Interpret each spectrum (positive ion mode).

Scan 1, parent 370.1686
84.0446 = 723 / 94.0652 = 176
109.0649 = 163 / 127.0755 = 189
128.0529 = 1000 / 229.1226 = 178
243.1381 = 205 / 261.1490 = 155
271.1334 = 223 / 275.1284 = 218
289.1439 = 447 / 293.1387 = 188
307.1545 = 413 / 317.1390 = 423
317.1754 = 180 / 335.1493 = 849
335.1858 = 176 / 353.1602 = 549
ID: Likely formula C18H27NO5S ([M+H]+, ion C18H28NO5S+). A better scan would help confirm this. Confidence 0.78. tR 354 s.
Annotated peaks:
- m/z 307.1545 C17H23O5+
- m/z 293.1387 C16H21O5+
- m/z 289.1439 C17H21O4+
- m/z 275.1284 C16H19O4+
- m/z 271.1334 C17H19O3+
- m/z 261.1490 C16H21O3+
- m/z 243.1381 C16H19O2+
- m/z 229.1226 C15H17O2+
- m/z 128.0529 C6H10NS+
- m/z 127.0755 C7H11O2+
- m/z 109.0649 C7H9O+
- m/z 94.0652 C6H8N+
- m/z 84.0446 C4H6NO+

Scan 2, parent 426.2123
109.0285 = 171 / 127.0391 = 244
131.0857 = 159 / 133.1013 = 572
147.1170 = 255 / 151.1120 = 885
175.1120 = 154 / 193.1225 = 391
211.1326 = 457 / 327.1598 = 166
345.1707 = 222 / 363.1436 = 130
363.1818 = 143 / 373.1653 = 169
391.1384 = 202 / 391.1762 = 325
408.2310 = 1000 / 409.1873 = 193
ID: Likely formula C21H28O8 ([M+NH4]+, ion C21H32NO8+). Confidence 0.85. tR 356 s.
Annotated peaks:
- m/z 409.1873 C21H29O8+
- m/z 391.1762 C21H27O7+
- m/z 373.1653 C21H25O6+
- m/z 363.1436 C19H23O7+
- m/z 345.1707 C20H25O5+
- m/z 327.1598 C20H23O4+
- m/z 211.1326 C12H19O3+
- m/z 193.1225 C12H17O2+
- m/z 175.1120 C12H15O+
- m/z 151.1120 C10H15O+
- m/z 147.1170 C11H15+
- m/z 127.0391 C6H7O3+
- m/z 109.0285 C6H5O2+

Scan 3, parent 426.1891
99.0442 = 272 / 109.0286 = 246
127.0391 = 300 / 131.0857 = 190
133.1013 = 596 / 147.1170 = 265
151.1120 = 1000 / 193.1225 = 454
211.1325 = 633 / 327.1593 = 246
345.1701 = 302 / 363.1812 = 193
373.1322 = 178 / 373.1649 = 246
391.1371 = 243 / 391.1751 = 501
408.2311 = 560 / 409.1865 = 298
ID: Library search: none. Formula candidates: C17H33NO9P+, score 0.33; C22H29NNaO6+, score 0.13. Fragments with one fitting formula: 151.1120 C10H15O+, 147.1170 C11H15+, 127.0391 C6H7O3+, 109.0286 C6H5O2+, 99.0442 C5H7O2+. tR 359 s.

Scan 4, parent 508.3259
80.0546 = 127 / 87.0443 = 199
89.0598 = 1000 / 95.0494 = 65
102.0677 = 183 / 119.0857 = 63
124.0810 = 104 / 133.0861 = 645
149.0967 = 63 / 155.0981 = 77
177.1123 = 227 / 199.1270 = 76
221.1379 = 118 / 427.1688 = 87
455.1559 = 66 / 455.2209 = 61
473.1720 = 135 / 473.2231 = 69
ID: Ion formula probably C28H46NO7+. A better scan would help confirm this. Confidence 0.77. tR 362 s.
Annotated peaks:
- m/z 119.0857 C9H11+
- m/z 95.0494 C6H7O+
- m/z 87.0443 C4H7O2+

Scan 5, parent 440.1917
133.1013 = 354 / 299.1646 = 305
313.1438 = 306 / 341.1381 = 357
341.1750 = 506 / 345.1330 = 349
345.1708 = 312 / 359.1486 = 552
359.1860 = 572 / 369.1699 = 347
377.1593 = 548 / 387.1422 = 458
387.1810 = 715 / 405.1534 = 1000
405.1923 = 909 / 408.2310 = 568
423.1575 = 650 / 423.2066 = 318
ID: Likely formula C21H26O9 ([M+NH4]+, ion C21H30NO9+). Confidence 0.93. tR 364 s.
Annotated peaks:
- m/z 377.1593 C20H25O7+
- m/z 359.1486 C20H23O6+
- m/z 345.1708 C20H25O5+
- m/z 345.1330 C19H21O6+
- m/z 341.1381 C20H21O5+
- m/z 313.1438 C19H21O4+
- m/z 299.1646 C19H23O3+

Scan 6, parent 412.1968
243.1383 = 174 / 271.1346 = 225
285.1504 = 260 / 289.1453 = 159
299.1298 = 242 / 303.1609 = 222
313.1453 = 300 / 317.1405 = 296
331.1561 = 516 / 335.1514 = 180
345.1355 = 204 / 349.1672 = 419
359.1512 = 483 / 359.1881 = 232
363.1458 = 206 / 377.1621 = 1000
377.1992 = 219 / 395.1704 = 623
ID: The ion is C20H30NO8+. A better scan would help confirm this. tR 366 s.

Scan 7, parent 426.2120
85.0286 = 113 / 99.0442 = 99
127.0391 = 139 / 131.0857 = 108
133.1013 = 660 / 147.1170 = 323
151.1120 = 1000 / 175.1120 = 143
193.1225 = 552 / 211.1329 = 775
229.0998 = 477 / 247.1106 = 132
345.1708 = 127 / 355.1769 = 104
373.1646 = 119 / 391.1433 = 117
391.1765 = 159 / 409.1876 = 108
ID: Likely formula C21H28O8 ([M+NH4]+, ion C21H32NO8+). Confidence 0.85. tR 368 s.
Annotated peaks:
- m/z 391.1765 C21H27O7+
- m/z 373.1646 C21H25O6+
- m/z 345.1708 C20H25O5+
- m/z 211.1329 C12H19O3+
- m/z 193.1225 C12H17O2+
- m/z 175.1120 C12H15O+
- m/z 151.1120 C10H15O+
- m/z 147.1170 C11H15+
- m/z 127.0391 C6H7O3+
- m/z 99.0442 C5H7O2+
- m/z 85.0286 C4H5O2+

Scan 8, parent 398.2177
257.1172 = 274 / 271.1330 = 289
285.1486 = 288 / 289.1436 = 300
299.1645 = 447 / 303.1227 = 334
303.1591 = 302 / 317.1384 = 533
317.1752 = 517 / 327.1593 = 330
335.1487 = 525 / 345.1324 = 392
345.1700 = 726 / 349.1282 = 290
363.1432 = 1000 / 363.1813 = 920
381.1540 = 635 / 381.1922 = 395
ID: Likely formula C20H28O7 ([M+NH4]+, ion C20H32NO7+). Confidence 0.99. tR 371 s.
Annotated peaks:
- m/z 381.1922 C20H29O7+
- m/z 363.1813 C20H27O6+
- m/z 345.1700 C20H25O5+
- m/z 335.1487 C18H23O6+
- m/z 327.1593 C20H23O4+
- m/z 317.1752 C19H25O4+
- m/z 317.1384 C18H21O5+
- m/z 303.1591 C18H23O4+
- m/z 303.1227 C17H19O5+
- m/z 299.1645 C19H23O3+
- m/z 289.1436 C17H21O4+
- m/z 285.1486 C18H21O3+
- m/z 271.1330 C17H19O3+

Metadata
Source given for the study: Ocean Environmental Samples
Instrument: Q Exactive
This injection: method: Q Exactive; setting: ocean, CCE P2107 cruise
Project: 220420 CCEP2107JA EnvMetabOrbi
Tags: Ocean
